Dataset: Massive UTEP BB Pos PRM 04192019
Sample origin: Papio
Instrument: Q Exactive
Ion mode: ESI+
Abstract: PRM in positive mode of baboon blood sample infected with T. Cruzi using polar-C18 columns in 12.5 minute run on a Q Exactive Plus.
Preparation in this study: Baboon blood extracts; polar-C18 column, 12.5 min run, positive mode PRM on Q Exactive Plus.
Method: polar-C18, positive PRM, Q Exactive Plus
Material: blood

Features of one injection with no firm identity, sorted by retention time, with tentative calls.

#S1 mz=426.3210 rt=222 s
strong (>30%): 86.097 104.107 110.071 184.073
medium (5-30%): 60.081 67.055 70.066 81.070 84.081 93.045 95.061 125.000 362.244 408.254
Small ions: 104.107 C5H14NO+, 95.061 C5H7N2+, 86.097 C5H12N+, 84.081 C5H10N+, 81.070 C6H9+, 70.066 C4H8N+, 67.055 C5H7+, 60.081 C3H10N+. Commonly read as 104.107 (choline), though other structures fit. No formula scored well. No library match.

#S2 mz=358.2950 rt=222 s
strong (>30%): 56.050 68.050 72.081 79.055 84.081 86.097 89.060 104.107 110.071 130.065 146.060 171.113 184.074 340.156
Small ions: 104.107 C5H14NO+, 89.060 C4H9O2+, 86.097 C5H12N+, 84.081 C5H10N+, 79.055 C6H7+, 72.081 C4H10N+, 68.050 C4H6N+, 56.050 C3H6N+. Commonly read as 104.107 (choline), 89.060 (polyethylene glycol unit), 84.081 (lysine or pipecolate immonium), though other structures fit. No formula scored well. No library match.

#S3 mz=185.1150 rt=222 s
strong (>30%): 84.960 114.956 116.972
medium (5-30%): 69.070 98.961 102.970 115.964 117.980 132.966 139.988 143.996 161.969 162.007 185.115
Reads as inorganic or metal-containing ion. This scan alone may not settle the call.

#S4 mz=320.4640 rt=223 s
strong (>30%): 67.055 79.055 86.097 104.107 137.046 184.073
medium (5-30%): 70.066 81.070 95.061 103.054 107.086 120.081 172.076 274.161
Small ions: 107.086 C8H11+, 104.107 C5H14NO+, 103.054 C8H7+, 95.061 C5H7N2+, 86.097 C5H12N+, 81.070 C6H9+, 79.055 C6H7+, 70.066 C4H8N+, 67.055 C5H7+. Commonly read as 104.107 (choline), 70.066 (proline immonium), though other structures fit. No formula scored well. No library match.

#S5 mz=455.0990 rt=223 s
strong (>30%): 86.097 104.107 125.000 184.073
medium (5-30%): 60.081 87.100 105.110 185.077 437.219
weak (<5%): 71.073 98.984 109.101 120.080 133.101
Small ions: 104.107 C5H14NO+, 86.097 C5H12N+, 60.081 C3H10N+. Commonly read as 104.107 (choline), though other structures fit. No formula scored well. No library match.

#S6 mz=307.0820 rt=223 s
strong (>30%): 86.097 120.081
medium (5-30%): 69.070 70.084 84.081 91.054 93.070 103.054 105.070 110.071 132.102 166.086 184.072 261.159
Small ions: 105.070 C8H9+, 93.070 C7H9+, 86.097 C5H12N+, 84.081 C5H10N+, 69.070 C5H9+. No formula scored well. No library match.

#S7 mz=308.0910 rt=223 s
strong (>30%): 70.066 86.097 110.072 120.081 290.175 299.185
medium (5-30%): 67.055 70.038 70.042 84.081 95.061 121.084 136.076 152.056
Small ions: 95.061 C5H7N2+, 86.097 C5H12N+, 84.081 C5H10N+, 70.066 C4H8N+, 67.055 C5H7+. Commonly read as 84.081 (lysine or pipecolate immonium), 70.066 (proline immonium), though other structures fit. No formula scored well. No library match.

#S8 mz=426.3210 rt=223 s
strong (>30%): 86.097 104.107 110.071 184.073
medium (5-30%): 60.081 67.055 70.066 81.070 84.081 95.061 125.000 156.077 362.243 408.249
Small ions: 104.107 C5H14NO+, 95.061 C5H7N2+, 86.097 C5H12N+, 84.081 C5H10N+, 81.070 C6H9+, 70.066 C4H8N+, 67.055 C5H7+, 60.081 C3H10N+. Commonly read as 104.107 (choline), 84.081 (lysine or pipecolate immonium), though other structures fit. No formula scored well. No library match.

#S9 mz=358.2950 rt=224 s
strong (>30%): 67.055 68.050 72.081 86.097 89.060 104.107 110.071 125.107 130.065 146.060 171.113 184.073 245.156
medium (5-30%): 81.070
Small ions: 130.065 C9H8N+, 125.107 C7H13N2+, 104.107 C5H14NO+, 89.060 C4H9O2+, 86.097 C5H12N+, 81.070 C6H9+, 72.081 C4H10N+, 68.050 C4H6N+, 67.055 C5H7+. Commonly read as 130.065 (indole methylene), 104.107 (choline), 89.060 (polyethylene glycol unit), though other structures fit. No formula scored well. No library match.

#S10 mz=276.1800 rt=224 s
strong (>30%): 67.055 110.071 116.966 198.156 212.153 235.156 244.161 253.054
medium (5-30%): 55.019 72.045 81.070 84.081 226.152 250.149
Small ions: 84.081 C5H10N+, 81.070 C6H9+, 72.045 C3H6NO+, 67.055 C5H7+, 55.019 C3H3O+. No formula scored well. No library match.

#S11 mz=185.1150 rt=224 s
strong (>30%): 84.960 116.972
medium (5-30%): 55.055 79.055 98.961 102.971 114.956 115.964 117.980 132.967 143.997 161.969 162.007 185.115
Reads as inorganic or metal-containing ion. This scan alone may not settle the call.

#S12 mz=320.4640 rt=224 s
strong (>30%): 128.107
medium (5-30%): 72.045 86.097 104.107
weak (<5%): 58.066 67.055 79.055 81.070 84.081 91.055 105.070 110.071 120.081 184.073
Small ions: 104.107 C5H14NO+, 86.097 C5H12N+, 72.045 C3H6NO+. No formula scored well. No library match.

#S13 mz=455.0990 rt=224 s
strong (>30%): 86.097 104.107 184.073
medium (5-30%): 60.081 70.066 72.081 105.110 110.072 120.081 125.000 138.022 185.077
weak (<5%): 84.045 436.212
Small ions: 104.107 C5H14NO+, 86.097 C5H12N+, 72.081 C4H10N+, 70.066 C4H8N+, 60.081 C3H10N+. Commonly read as 104.107 (choline), though other structures fit. No formula scored well. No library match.

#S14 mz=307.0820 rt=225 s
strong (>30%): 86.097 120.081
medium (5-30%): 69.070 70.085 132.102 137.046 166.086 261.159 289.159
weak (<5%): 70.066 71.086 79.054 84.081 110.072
Small ions: 86.097 C5H12N+, 69.070 C5H9+. No formula scored well. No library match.

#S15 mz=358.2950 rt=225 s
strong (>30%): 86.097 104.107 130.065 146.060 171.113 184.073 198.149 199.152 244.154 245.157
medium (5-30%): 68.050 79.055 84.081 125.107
Small ions: 130.065 C9H8N+, 104.107 C5H14NO+, 86.097 C5H12N+, 84.081 C5H10N+, 79.055 C6H7+, 68.050 C4H6N+. Commonly read as 130.065 (indole methylene), 104.107 (choline), 84.081 (lysine or pipecolate immonium), though other structures fit. No formula scored well. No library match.

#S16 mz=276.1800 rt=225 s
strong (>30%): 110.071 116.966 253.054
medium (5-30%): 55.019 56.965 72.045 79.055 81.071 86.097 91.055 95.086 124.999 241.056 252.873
Tentative composition C13H26NO5+. The call may need more than this one scan.
Peak formulas, by exact mass: 55.019 C3H3O+; 72.045 C3H6NO+; 79.055 C6H7+; 81.071 C6H9+; 86.097 C5H12N+; 91.055 C7H7+; 95.086 C7H11+

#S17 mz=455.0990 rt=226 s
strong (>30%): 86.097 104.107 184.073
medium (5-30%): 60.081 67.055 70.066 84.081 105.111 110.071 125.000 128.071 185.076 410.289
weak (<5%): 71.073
Small ions: 104.107 C5H14NO+, 86.097 C5H12N+, 84.081 C5H10N+, 70.066 C4H8N+, 67.055 C5H7+, 60.081 C3H10N+. Commonly read as 104.107 (choline), 84.081 (lysine or pipecolate immonium), though other structures fit. No formula scored well. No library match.

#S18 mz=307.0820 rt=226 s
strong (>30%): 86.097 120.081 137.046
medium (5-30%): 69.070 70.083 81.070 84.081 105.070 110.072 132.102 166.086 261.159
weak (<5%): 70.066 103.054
Tentative composition C16H11N4O3+. The call may need more than this one scan.

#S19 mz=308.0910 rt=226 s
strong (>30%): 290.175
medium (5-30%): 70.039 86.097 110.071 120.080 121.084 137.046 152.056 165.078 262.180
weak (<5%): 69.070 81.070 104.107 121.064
Small ions: 86.097 C5H12N+, 70.039 C2H4N3+. No formula scored well. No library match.

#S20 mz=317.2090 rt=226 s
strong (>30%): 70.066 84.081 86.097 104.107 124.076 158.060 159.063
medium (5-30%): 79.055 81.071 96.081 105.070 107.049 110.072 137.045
Small ions: 105.070 C8H9+, 104.107 C5H14NO+, 96.081 C6H10N+, 86.097 C5H12N+, 84.081 C5H10N+, 81.071 C6H9+, 79.055 C6H7+, 70.066 C4H8N+. Commonly read as 104.107 (choline), 84.081 (lysine or pipecolate immonium), 70.066 (proline immonium), though other structures fit. No formula scored well. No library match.

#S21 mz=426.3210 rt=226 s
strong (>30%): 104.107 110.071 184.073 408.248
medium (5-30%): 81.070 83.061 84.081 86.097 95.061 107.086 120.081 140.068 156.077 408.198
Small ions: 107.086 C8H11+, 104.107 C5H14NO+, 95.061 C5H7N2+, 86.097 C5H12N+, 84.081 C5H10N+, 83.061 C4H7N2+, 81.070 C6H9+. Commonly read as 104.107 (choline), 84.081 (lysine or pipecolate immonium), though other structures fit. No formula scored well. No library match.

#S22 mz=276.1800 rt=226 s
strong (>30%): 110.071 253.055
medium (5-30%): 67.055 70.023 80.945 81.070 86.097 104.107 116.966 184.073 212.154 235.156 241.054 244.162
Tentative composition C13H26NO5+. The call may need more than this one scan. Some main peaks are unassigned, so the spectrum may be mixed.

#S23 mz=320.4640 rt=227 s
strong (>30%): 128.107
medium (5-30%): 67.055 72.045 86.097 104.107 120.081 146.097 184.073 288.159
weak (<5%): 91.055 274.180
Small ions: 104.107 C5H14NO+, 86.097 C5H12N+, 72.045 C3H6NO+, 67.055 C5H7+. No formula scored well. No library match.

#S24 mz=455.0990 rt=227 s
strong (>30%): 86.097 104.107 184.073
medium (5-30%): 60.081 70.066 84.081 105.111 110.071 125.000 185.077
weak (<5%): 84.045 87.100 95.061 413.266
Small ions: 104.107 C5H14NO+, 86.097 C5H12N+, 84.081 C5H10N+, 70.066 C4H8N+, 60.081 C3H10N+. Commonly read as 104.107 (choline), though other structures fit. No formula scored well. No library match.

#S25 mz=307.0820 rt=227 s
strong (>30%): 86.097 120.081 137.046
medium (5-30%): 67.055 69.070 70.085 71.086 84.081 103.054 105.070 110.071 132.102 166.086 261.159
Small ions: 105.070 C8H9+, 103.054 C8H7+, 86.097 C5H12N+, 84.081 C5H10N+, 69.070 C5H9+, 67.055 C5H7+. No formula scored well. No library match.

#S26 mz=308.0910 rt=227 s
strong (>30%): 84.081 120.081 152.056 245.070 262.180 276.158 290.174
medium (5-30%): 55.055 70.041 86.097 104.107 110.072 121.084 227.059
Small ions: 120.081 C8H10N+, 104.107 C5H14NO+, 86.097 C5H12N+, 84.081 C5H10N+, 55.055 C4H7+. Commonly read as 120.081 (phenylalanine immonium), 84.081 (lysine or pipecolate immonium), though other structures fit. No formula scored well. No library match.

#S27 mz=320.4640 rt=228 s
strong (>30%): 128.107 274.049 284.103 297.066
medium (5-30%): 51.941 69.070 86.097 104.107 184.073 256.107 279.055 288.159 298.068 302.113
Small ions: 104.107 C5H14NO+, 86.097 C5H12N+, 69.070 C5H9+. No formula scored well. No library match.

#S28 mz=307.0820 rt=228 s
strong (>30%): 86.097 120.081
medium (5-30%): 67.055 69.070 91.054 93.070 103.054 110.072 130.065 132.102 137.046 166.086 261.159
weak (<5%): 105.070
Tentative composition C16H11N4O3+. The call may need more than this one scan.

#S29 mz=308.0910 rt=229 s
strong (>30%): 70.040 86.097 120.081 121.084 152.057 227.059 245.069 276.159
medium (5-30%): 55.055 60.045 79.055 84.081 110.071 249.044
Small ions: 86.097 C5H12N+, 84.081 C5H10N+, 79.055 C6H7+, 60.045 C2H6NO+, 55.055 C4H7+. Commonly read as 84.081 (lysine or pipecolate immonium), though other structures fit. Formula candidates: C10H18N3O6S+ (score 0.10, explains 83%). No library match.
